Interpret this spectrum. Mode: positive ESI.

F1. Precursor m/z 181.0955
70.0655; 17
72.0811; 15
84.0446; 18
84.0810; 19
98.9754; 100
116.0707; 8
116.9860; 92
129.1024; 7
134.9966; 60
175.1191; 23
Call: Low-mass fragments fit 129.1024 C6H13N2O+, 116.0707 C5H10NO2+, 84.0810 C5H10N+, 84.0446 C4H6NO+, 72.0811 C4H10N+, 70.0655 C4H8N+. Commonly read as 84.0810 (lysine or pipecolate immonium), 84.0446 (glutamate or glutamine fragment), 70.0655 (proline immonium), though other structures fit. RT = 0.9 min

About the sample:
Organism or sample type: Bacteroides thetaiotaomicron
Instrument: Q Exactive
Study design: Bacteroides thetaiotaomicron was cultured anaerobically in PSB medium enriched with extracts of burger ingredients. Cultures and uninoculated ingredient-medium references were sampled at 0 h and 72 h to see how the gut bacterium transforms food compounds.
Time: 72 h
Strain: VPI-5482
Medium: PSB
Extract: C18 SPE, methanol-water (1:1)
Method: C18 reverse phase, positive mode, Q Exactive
Treatment: Lettuce extract
Project: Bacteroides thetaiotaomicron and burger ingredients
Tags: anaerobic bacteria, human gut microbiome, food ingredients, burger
